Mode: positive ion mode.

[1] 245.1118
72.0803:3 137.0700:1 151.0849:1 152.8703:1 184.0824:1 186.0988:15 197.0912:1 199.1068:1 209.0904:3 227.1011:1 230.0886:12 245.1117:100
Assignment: Likely Palythine, COC1=C(NCC(=O)O)CC(O)(CO)CC1=N (C10H16N2O5, [M+H]+). Class: Carboxylic acids and derivatives. (p = 0.78). RT = 0.7 min.
Peaks: m/z 245.1117 C10H17N2O5+ precursor | m/z 230.0886 C9H14N2O5+• | m/z 227.1011 C10H15N2O4+ loss of H2O | m/z 209.0904 C10H13N2O3+ loss of 2 H2O | m/z 199.1068 C9H15N2O3+ loss of CH2O2 | m/z 197.0912 C9H13N2O3+ loss of CH4O2 | m/z 151.0849 C8H11N2O+ loss of C2H6O4 | m/z 137.0700 C7H9N2O+ | m/z 72.0803 C4H10N+
Chance of each structure for C10H16N2O5 [M+H]+: 78% Palythine, COC1=C(NCC(=O)O)CC(O)(CO)CC1=N | 22% none of these

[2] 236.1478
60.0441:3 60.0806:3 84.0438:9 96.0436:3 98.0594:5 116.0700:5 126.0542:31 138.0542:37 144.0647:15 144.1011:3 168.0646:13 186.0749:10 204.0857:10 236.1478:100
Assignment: Best ion formula, uncertain: C10H22NO5+. The call may need more than this one scan. (p = 0.67). RT = 0.7 min.
Peaks: m/z 236.1478 C10H22NO5+ precursor | m/z 144.1011 C7H14NO2+ loss of C3H8O3 | m/z 138.0542 C7H8NO2+ loss of C3H14O3 | m/z 126.0542 C6H8NO2+ | m/z 116.0700 C5H10NO2+ | m/z 98.0594 C5H8NO+ | m/z 96.0436 C5H6NO+ | m/z 84.0438 C4H6NO+ | m/z 60.0806 C3H10N+ | m/z 60.0441 C2H6NO+
Chance of each structure for C10H21NO5 [M]+: 30% C[N+](C)(C)C(CCOCC(O)CO)C(=O)[O-] | 70% none of these

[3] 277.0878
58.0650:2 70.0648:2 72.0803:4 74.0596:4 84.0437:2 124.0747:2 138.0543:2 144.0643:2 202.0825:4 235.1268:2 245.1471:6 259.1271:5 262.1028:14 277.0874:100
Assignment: Small ions: 144.0643 C6H10NO3+, 124.0747 C7H10NO+, 74.0596 C3H8NO+, 72.0803 C4H10N+, 70.0648 C4H8N+, 58.0650 C3H8N+. RT = 0.7 min

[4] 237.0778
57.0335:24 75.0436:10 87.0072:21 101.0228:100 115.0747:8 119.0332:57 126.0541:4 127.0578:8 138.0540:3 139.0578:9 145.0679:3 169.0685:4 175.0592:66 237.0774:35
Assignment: Tentative formulas, best first: C9H17O5S+ 0.78. The first would be C9H16O5S as [M+H]+. If C9H17O5S+: assigned ions: 175.0592 C7H11O5+, 139.0578 C8H11S+, 127.0578 C7H11S+, 119.0332 C4H7O4+, 115.0747 C6H11O2+, 101.0228 C4H5O3+, 87.0072 C3H3O3+, 75.0436 C3H7O2+, 57.0335 C3H5O+. RT = 0.7 min

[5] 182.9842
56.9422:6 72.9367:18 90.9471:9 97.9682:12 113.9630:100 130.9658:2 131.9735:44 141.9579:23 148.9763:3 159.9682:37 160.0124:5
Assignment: Reads as inorganic or metal-containing ion. (p = 0.80). RT = 0.7 min

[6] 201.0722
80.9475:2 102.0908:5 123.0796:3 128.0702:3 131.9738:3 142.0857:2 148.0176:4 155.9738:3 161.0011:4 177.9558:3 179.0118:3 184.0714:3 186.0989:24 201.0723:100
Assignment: Best ion formula, uncertain: C7H14NaO5+. This ion alone may not settle the call. RT = 0.8 min

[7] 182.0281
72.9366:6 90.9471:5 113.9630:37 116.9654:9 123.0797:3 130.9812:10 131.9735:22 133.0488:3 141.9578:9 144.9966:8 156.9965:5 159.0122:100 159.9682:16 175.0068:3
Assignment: Reads as inorganic or metal-containing ion. A better scan would help confirm this. (p = 0.78). RT = 0.8 min

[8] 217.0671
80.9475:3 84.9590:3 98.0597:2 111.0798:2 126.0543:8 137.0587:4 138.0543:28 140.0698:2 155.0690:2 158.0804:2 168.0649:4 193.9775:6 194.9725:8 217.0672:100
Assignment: Ion C7H14NaO6+, likely [M+Na]+ of C7H14O6; structure open. RT = 0.8 min

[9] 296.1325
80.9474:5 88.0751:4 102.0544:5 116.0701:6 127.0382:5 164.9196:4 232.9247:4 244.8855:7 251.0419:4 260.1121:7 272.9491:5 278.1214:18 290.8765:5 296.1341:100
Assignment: Neutral losses: H2O to 278.1214, 2 H2O to 260.1121, C6H12O6 to 116.0701. Small ions: 127.0382 C6H7O3+, 116.0701 C5H10NO2+, 102.0544 C4H8NO2+, 88.0751 C4H10NO+. RT = 0.8 min

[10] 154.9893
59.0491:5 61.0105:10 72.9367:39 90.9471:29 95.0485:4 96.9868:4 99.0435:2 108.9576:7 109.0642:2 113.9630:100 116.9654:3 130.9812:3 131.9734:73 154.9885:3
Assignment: Reads as inorganic or metal-containing ion. (p = 0.80). RT = 0.8 min

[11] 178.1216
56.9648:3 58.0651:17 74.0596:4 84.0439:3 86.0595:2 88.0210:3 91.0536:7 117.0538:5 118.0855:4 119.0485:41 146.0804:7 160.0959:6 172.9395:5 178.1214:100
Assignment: Ion C11H16NO+, likely [M+H]+ of C11H15NO; structure open. (p = 0.85). RT = 0.8 min.
Peaks: m/z 178.1214 C11H16NO+ precursor | m/z 119.0485 C8H7O+ loss of C3H9N | m/z 91.0536 C7H7+ loss of C4H9NO | m/z 86.0595 C4H8NO+ loss of C7H8 | m/z 84.0439 C4H6NO+ loss of C7H10 | m/z 74.0596 C3H8NO+ | m/z 58.0651 C3H8N+

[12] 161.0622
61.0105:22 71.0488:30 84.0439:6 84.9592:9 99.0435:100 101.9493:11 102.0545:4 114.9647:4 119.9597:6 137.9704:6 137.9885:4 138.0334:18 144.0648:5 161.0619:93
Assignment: Best ion formula, uncertain: C7H13O2S+. A better scan would help confirm this. (p = 0.74). RT = 0.8 min.
Peaks: m/z 161.0619 C7H13O2S+ precursor | m/z 99.0435 C5H7O2+ loss of C2H6S | m/z 71.0488 C4H7O+ loss of C3H6OS | m/z 61.0105 C2H5S+

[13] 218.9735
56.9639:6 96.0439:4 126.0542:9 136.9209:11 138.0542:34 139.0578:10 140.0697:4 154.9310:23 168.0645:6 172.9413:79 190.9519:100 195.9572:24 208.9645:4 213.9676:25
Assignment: Reads as inorganic or metal-containing ion. A better scan would help confirm this. (p = 0.78). RT = 0.8 min

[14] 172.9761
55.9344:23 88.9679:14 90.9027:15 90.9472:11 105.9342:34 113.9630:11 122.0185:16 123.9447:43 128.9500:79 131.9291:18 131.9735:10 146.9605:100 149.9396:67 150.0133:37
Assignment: Reads as inorganic or metal-containing ion. (p = 0.80). RT = 0.8 min

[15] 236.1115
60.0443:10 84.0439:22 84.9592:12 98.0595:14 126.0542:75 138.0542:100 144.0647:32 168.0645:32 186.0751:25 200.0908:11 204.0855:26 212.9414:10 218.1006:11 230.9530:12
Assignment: Likely Methyl 2-acetamido-2-deoxy-glucopyranoside, COC1OC(CO)C(O)C(O)C1NC(C)=O or a close isomer (C9H17NO6, [M+H]+). Class: Organooxygen compounds. (p = 0.75). RT = 0.8 min.
Peaks: m/z 218.1006 C9H16NO5+ loss of H2O | m/z 204.0855 C8H14NO5+ loss of CH4O | m/z 200.0908 C9H14NO4+ loss of 2 H2O | m/z 186.0751 C8H12NO4+ loss of CH6O2 | m/z 168.0645 C8H10NO3+ loss of CH8O3 | m/z 144.0647 C6H10NO3+ loss of C3H8O3 | m/z 138.0542 C7H8NO2+ loss of C2H10O4 | m/z 126.0542 C6H8NO2+ | m/z 98.0595 C5H8NO+ | m/z 84.0439 C4H6NO+ | m/z 60.0443 C2H6NO+

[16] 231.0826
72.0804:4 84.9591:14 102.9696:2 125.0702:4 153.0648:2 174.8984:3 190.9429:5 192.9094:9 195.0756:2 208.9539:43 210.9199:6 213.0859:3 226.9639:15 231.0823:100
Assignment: Best ion formula, uncertain: C8H16NaO6+. A better scan would help confirm this. RT = 0.8 min

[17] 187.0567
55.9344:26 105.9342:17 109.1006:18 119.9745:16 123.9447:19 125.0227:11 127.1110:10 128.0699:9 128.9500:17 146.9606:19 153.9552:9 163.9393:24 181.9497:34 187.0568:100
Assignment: Reads as inorganic or metal-containing ion. (p = 0.80). RT = 0.9 min

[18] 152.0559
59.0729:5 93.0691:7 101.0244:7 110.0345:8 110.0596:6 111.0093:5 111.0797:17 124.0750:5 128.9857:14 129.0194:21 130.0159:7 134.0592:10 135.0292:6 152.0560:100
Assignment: Ion formula C5H6N5O+; adduct and structure open. A better scan would help confirm this. RT = 0.9 min

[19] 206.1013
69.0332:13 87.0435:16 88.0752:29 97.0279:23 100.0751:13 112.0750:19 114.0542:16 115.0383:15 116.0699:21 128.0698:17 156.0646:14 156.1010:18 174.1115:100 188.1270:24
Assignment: Ion C8H16NO5+, likely [M+H]+ of C8H15NO5; structure open. A better scan would help confirm this. (p = 0.88). RT = 0.9 min.
Peaks: m/z 156.0646 C7H10NO3+ loss of CH6O2 | m/z 128.0698 C6H10NO2+ loss of C2H6O3 | m/z 116.0699 C5H10NO2+ loss of C3H6O3 | m/z 115.0383 C5H7O3+ loss of C3H9NO2 | m/z 114.0542 C5H8NO2+ loss of C3H8O3 | m/z 112.0750 C6H10NO+ loss of C2H6O4 | m/z 100.0751 C5H10NO+ | m/z 97.0279 C5H5O2+ | m/z 88.0752 C4H10NO+ | m/z 87.0435 C4H7O2+ | m/z 69.0332 C4H5O+

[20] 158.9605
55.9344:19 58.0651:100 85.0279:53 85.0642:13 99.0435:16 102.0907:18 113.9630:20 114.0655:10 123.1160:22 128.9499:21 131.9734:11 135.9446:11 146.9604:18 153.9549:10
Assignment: Reads as inorganic or metal-containing ion. A better scan would help confirm this. (p = 0.78). RT = 0.9 min

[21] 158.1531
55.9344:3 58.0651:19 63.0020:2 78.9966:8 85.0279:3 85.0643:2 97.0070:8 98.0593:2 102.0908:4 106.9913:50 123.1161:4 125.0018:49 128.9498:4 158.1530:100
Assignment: Best ion formula, uncertain: C9H20NO+. The call may need more than this one scan. RT = 0.9 min

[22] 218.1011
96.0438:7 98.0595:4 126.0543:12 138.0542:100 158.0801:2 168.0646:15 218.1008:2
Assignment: Tentatively COC1C(CO)OC(O)C(NC(C)=O)C1O or a related isomer (C9H17NO6, [M+H-H2O]+). Class: Organooxygen compounds. (p = 0.50). RT = 0.9 min.
Peaks: m/z 218.1008 C9H16NO5+ precursor | m/z 168.0646 C8H10NO3+ loss of CH6O2 | m/z 138.0542 C7H8NO2+ loss of C2H8O3 | m/z 126.0543 C6H8NO2+ loss of C3H8O3 | m/z 98.0595 C5H8NO+ | m/z 96.0438 C5H6NO+
Chance of each structure for C9H17NO6 [M+H-H2O]+: 16% COC1C(CO)OC(O)C(NC(C)=O)C1O | 16% COC1C(O)C(CO)OC(O)C1NC(C)=O | 9% COCC1OC(O)C(NC(C)=O)C(O)C1O | 7% Methyl 2-acetamido-2-deoxy-glucopyranoside, COC1OC(CO)C(O)C(O)C1NC(C)=O | 52% none of these

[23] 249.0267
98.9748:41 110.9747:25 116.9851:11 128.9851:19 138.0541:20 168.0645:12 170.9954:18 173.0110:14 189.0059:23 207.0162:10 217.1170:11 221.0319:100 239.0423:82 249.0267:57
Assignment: Reads as calcium adduct ion (CaC7H13O7+). (p = 0.84). RT = 0.9 min

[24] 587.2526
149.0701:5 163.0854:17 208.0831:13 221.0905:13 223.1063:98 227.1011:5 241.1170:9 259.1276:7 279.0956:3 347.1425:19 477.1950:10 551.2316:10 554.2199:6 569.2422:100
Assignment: Tentative formulas, best first: C25H39N4O12+ 0.83. The first would be C25H38N4O12 as [M+H]+. If C25H39N4O12+: fragments: 569.2422 C25H37N4O11+, 551.2316 C25H35N4O10+, 347.1425 C14H23N2O8+, 259.1276 C11H19N2O5+, 241.1170 C11H17N2O4+, 227.1011 C10H15N2O4+, 223.1063 C11H15N2O3+, 221.0905 C11H13N2O3+, 163.0854 C9H11N2O+, 149.0701 C8H9N2O+. Neutral losses: H2O to 569.2422, 2 H2O to 551.2316. RT = 1.0 min

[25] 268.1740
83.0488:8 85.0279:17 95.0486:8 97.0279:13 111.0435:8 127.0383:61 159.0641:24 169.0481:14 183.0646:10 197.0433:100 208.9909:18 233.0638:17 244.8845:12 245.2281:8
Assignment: Small ions: 95.0486 C6H7O+, 83.0488 C5H7O+. RT = 1.0 min

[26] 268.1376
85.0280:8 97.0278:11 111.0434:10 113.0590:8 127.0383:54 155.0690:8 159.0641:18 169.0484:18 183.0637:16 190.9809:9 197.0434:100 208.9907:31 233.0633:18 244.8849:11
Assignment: Ion formula C10H22NO7+; adduct and structure open. This ion alone may not settle the call. RT = 1.0 min

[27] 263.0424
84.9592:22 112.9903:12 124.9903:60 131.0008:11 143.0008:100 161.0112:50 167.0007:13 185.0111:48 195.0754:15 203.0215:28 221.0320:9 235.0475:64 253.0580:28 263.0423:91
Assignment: Reads as calcium adduct ion (CaC8H15O7+). (p = 0.76). RT = 1.0 min

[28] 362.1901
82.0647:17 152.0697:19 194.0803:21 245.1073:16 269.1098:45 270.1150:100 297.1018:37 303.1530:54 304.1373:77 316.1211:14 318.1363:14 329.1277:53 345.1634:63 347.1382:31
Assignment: Best ion formula, uncertain: C15H28N3O7+. RT = 1.0 min

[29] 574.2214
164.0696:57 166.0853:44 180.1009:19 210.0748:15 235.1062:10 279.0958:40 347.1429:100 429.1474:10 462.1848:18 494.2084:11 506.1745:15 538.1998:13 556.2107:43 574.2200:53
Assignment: Tentative formulas, best first: C24H36N3O13+ 0.52. The first would be C24H35N3O13 as [M+H]+. If C24H36N3O13+: assigned ions: 556.2107 C24H34N3O12+, 538.1998 C24H32N3O11+, 506.1745 C23H28N3O10+, 462.1848 C22H28N3O8+, 429.1474 C18H25N2O10+, 347.1429 C14H23N2O8+, 279.0958 C13H15N2O5+, 235.1062 C12H15N2O3+, 210.0748 C10H12NO4+, 180.1009 C10H14NO2+, 166.0853 C9H12NO2+, 164.0696 C9H10NO2+. Neutral losses: H2O to 556.2107, 2 H2O to 538.1998. RT = 1.1 min

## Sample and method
Source given for the study: environmental samples
Sample: extract: PPL solid-phase extraction; material: algae extract 15% in marine DOM; method: laboratory 30
Data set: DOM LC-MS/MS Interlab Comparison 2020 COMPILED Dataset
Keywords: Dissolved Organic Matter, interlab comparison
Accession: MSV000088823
